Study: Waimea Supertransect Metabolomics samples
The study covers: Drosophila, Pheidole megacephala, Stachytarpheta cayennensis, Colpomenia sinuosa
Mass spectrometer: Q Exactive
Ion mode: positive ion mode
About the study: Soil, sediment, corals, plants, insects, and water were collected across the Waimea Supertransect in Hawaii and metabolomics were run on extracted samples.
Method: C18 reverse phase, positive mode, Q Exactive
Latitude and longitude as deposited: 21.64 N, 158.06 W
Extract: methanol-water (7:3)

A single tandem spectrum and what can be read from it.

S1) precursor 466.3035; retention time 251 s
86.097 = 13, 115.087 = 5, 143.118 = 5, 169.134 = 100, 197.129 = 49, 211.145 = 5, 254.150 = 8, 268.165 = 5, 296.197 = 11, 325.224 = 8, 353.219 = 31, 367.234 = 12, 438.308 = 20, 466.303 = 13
Ion formula probably C23H40N5O5+. Class: Carboxylic acids and derivatives.
Fragment ions: 86.097 C5H12N+; 115.087 C5H11N2O+; 143.118 C7H15N2O+; 169.134 C9H17N2O+; 197.129 C10H17N2O2+; 211.145 C11H19N2O2+; 353.219 C17H29N4O4+; 367.234 C18H31N4O4+; 466.303 precursor
